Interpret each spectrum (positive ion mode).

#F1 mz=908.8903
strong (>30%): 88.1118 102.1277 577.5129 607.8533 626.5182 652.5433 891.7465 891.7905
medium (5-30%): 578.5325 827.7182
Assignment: By mass alone: 102.1277 C6H16N+, 88.1118 C5H14N+. RT 10.4 min.

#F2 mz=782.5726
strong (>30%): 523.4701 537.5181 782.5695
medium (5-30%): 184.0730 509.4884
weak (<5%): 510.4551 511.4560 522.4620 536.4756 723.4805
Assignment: A weak lead: PC 36:4, C44H80NO8P, [M+H]+. (p = 0.61). RT 10.0 min.
Peaks:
184.0730 C5H15NO4P+
522.4620 C29H65NO4P+
523.4701 C33H63O4+
782.5695 precursor

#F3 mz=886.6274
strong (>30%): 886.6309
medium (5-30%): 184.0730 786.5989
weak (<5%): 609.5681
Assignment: Best ion formula, uncertain: C52H89NO8P+. (p = 0.68). RT 6.8 min.
Peaks:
184.0730 C5H15NO4P+
886.6309 precursor

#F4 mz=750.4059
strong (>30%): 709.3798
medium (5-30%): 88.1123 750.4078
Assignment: By mass alone: 88.1123 C5H14N+. Ranked ion formulas (unconfirmed): C39H60NO13+ (score 0.23, explains 73%). RT 9.0 min.

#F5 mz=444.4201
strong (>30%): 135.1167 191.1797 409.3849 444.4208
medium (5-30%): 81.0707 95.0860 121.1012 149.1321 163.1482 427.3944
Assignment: Ion C30H54NO+, likely [M+NH4]+ of C30H50O; structure open. Class: Prenol lipids. (p = 0.87). RT 6.6 min.
Peaks:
81.0707 C6H9+
95.0860 C7H11+
121.1012 C9H13+
135.1167 C10H15+
149.1321 C11H17+
163.1482 C12H19+
191.1797 C14H23+
427.3944 C30H51O+ (loss of NH3)
444.4208 precursor

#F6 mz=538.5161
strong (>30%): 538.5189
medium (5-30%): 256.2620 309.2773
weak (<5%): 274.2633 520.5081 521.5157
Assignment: Ion C34H68NO3+, likely [M+H]+ of C34H67NO3; structure open. (p = 0.82). RT 7.6 min.
Peaks:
256.2620 C16H34NO+
309.2773 C20H37O2+
520.5081 C34H66NO2+ (loss of H2O)
538.5189 precursor

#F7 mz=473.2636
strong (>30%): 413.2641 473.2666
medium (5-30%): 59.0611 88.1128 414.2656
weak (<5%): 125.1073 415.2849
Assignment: By mass alone: 88.1128 C5H14N+, 59.0611 C2H7N2+. RT 8.6 min.

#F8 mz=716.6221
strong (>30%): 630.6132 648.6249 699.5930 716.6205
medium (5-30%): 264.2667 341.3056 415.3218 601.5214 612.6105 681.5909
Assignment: Ion formula C45H82NO5+; adduct and structure open. (p = 0.97). RT 8.4 min.
Peaks:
341.3056 C21H41O3+
415.3218 C27H43O3+
612.6105 C42H78NO+
699.5930 C45H79O5+ (loss of NH3)
716.6205 precursor

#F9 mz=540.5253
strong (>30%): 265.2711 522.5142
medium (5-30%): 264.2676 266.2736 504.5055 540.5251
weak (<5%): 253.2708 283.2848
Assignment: Best ion formula, uncertain: C34H68NO3+. What was isolated is the M+2 isotope of that ion. RT 6.8 min.

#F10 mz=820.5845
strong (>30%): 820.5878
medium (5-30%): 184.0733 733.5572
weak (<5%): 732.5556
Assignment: Ion C47H83NO8P+, likely [M+H]+ of C47H82NO8P; structure open. (p = 0.85). RT 6.0 min.
Peaks:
184.0733 C5H15NO4P+
820.5878 precursor

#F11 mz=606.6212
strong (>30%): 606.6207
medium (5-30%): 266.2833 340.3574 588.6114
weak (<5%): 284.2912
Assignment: Ion formula C40H80NO2+; adduct and structure open. This ion alone may not settle the call. RT 8.6 min.

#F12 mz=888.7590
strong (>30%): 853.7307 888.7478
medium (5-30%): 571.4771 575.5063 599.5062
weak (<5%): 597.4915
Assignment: Best ion formula, uncertain: C55H100NO7+. What was isolated is the M+2 isotope of that ion. RT 9.0 min.

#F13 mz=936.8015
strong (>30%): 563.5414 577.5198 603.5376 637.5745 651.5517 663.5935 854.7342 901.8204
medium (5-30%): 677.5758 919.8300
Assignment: Best ion formula, uncertain: C60H106NO6+. (p = 0.86). RT 10.3 min.
Peaks:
577.5198 C37H69O4+
603.5376 C42H69NO+•
637.5745 C40H77O5+
651.5517 C40H75O6+
663.5935 C42H79O5+
677.5758 C45H75NO3+•

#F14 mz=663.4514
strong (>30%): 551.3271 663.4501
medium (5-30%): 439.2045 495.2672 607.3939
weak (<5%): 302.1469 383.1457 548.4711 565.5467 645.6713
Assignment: [M+H]+ of C42H63O4P; a weak lead is Tris(2,4-di-tert-butylphenyl)phosphate, CC(C)(C)c1ccc(OP(=O)(Oc2ccc(C(C)(C)C)cc2C(C)(C)C)Oc2ccc(C(C)(C)C)cc2C(C)(C)C)c(C(C)(C)C)c1 or something close to it. This scan alone may not settle the call. (p = 0.61). RT 9.9 min.
Peaks:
439.2045 C26H32O4P+
495.2672 C30H40O4P+
551.3271 C34H48O4P+
663.4501 precursor
Chance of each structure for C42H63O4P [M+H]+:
Tris(2,4-di-tert-butylphenyl)phosphate, CC(C)(C)c1ccc(OP(=O)(Oc2ccc(C(C)(C)C)cc2C(C)(C)C)Oc2ccc(C(C)(C)C)cc2C(C)(C)C)c(C(C)(C)C)c1 0.32
tris(3,5-ditert-butylphenyl) phosphate, CC(C)(C)c1cc(OP(=O)(Oc2cc(C(C)(C)C)cc(C(C)(C)C)c2)Oc2cc(C(C)(C)C)cc(C(C)(C)C)c2)cc(C(C)(C)C)c1 0.06
tris(2,5-ditert-butylphenyl) phosphate, CC(C)(C)c1ccc(C(C)(C)C)c(OP(=O)(Oc2cc(C(C)(C)C)ccc2C(C)(C)C)Oc2cc(C(C)(C)C)ccc2C(C)(C)C)c1 0.04
tris(3,4-ditert-butylphenyl) phosphate, CC(C)(C)c1ccc(OP(=O)(Oc2ccc(C(C)(C)C)c(C(C)(C)C)c2)Oc2ccc(C(C)(C)C)c(C(C)(C)C)c2)cc1C(C)(C)C 0.04
tris(2,3-ditert-butylphenyl) phosphate, CC(C)(C)c1cccc(OP(=O)(Oc2cccc(C(C)(C)C)c2C(C)(C)C)Oc2cccc(C(C)(C)C)c2C(C)(C)C)c1C(C)(C)C 0.04
not listed 0.50

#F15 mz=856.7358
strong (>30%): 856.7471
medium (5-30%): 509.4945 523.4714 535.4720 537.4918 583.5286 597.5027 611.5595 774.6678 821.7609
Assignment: Ion formula C54H98NO6+; adduct and structure open. (p = 0.99). RT 10.0 min.
Peaks:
523.4714 C33H63O4+
535.4720 C34H63O4+
537.4918 C37H63NO+•
583.5286 C36H71O5+
611.5595 C38H75O5+
774.6678 C49H90O6+•
856.7471 precursor

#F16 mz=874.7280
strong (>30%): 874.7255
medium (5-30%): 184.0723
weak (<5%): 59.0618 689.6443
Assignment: Best ion formula, uncertain: C50H101NO8P+. (p = 0.68). RT 9.0 min.
Peaks:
184.0723 C5H15NO4P+
689.6443 C45H85O4+
874.7255 precursor

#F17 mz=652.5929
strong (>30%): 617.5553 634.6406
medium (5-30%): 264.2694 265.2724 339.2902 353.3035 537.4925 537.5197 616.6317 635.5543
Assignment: Best ion formula, uncertain: C40H78NO5+. This scan alone may not settle the call. RT 8.3 min.

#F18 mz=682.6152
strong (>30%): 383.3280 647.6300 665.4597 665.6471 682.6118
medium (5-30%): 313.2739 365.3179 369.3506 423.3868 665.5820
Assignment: Best ion formula, uncertain: C45H80NO3+. This scan alone may not settle the call. RT 9.6 min.

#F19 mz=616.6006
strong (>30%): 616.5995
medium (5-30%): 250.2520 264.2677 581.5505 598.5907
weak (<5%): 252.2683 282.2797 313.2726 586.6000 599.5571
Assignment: Best ion formula, uncertain: C41H78NO2+. (p = 0.59). RT 8.2 min.
Peaks:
250.2520 C17H32N+
252.2683 C17H34N+
264.2677 C18H34N+
282.2797 C18H36NO+
598.5907 C41H76NO+ (loss of H2O)
616.5995 precursor

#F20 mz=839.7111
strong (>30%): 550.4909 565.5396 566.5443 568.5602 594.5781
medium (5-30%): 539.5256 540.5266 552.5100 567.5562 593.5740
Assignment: Best ion formula, uncertain: C52H96NaO6+. RT 10.3 min.
Peaks:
540.5266 C38H68O+•
566.5443 C40H70O+•
568.5602 C40H72O+•

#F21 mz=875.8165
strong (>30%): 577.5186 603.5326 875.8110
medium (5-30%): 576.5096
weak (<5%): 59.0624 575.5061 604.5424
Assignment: Best ion formula, uncertain: C55H107N2O5+. This ion alone may not settle the call. (p = 0.83). RT 10.7 min.
Peaks:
576.5096 C37H68O4+•
577.5186 C37H69O4+
603.5326 C39H71O4+
875.8110 precursor

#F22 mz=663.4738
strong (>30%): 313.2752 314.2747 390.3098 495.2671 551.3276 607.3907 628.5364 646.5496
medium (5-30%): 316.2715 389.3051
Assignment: Best ion formula, uncertain: C41H68KO4+. This ion alone may not settle the call. RT 7.9 min.

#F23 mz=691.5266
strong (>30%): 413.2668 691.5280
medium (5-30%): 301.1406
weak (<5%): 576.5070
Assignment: Best ion formula, uncertain: C43H72NaO5+. RT 7.7 min.
Peaks:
301.1406 C16H22NaO4+
691.5280 precursor

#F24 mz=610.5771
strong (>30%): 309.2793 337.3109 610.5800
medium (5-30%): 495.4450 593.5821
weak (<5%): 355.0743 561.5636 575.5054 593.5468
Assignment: Ranked ion formulas (unconfirmed): C38H76NO4+ (score 0.81, explains 47%). Assuming C38H76NO4+: fragments: 593.5468 C38H73O4+, 337.3109 C22H41O2+, 309.2793 C20H37O2+. RT 9.4 min.

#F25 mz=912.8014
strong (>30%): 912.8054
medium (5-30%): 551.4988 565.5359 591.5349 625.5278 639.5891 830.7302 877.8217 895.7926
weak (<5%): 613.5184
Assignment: Best ion formula, uncertain: C58H106NO6+. (p = 0.76). RT 10.5 min.
Peaks:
565.5359 C40H69O+
591.5349 C38H71O4+
613.5184 C40H69O4+
639.5891 C40H79O5+
830.7302 C53H98O6+•
895.7926 C58H105NO5+•
912.8054 precursor

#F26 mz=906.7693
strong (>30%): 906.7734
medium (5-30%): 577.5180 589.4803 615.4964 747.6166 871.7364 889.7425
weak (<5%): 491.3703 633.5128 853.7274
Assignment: Best ion formula, uncertain: C55H102NO8+. What was isolated is the M+2 isotope of that ion. (p = 0.62). RT 8.8 min.

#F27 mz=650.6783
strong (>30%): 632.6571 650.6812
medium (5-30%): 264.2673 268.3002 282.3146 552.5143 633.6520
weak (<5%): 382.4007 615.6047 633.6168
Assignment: Best ion formula, uncertain: C43H88NO2+. This scan alone may not settle the call. RT 9.5 min.

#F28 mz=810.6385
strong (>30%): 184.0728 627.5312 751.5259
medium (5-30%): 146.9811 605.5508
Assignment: Best ion formula, uncertain: C47H89NO7P+. (p = 0.81). RT 7.1 min.
Peaks:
184.0728 C5H15NO4P+
605.5508 C39H73O4+
627.5312 C41H71O4+

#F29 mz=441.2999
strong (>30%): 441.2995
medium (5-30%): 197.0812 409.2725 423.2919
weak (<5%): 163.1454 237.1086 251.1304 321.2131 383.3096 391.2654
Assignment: Precursor loses CH4O to 409.2725. RT 9.5 min.

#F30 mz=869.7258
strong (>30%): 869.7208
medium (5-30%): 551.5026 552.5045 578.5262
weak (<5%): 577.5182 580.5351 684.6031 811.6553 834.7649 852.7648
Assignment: Best ion formula, uncertain: C53H98NaO7+. RT 9.6 min.

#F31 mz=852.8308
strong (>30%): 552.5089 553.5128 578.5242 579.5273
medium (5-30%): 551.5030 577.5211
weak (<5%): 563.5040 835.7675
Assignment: Best ion formula, uncertain: C54H108NO5+. What was isolated is the M+2 isotope of that ion. RT 10.5 min.

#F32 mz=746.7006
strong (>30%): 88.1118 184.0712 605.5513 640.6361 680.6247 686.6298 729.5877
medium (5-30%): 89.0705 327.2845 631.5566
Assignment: By mass alone: 89.0705 C3H9N2O+, 88.1118 C5H14N+. RT 9.2 min.

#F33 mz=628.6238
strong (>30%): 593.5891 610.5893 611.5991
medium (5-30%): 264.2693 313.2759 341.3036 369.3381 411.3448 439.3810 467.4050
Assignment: Ranked ion formulas (unconfirmed): C39H82NO4+ (score 0.89, explains 58%). Top candidate: [M+NH4]+ of C39H78O4. Assuming C39H82NO4+: peaks explained: 611.5991 C39H79O4+, 593.5891 C39H77O3+, 341.3036 C21H41O3+, 264.2693 C18H34N+. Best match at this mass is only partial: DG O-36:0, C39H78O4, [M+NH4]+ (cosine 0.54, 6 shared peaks). RT 9.2 min.

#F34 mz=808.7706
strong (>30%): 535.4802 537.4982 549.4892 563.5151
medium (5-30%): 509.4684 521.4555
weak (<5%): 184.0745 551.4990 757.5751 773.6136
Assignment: Best ion formula, uncertain: C51H102NO5+. RT 10.1 min.

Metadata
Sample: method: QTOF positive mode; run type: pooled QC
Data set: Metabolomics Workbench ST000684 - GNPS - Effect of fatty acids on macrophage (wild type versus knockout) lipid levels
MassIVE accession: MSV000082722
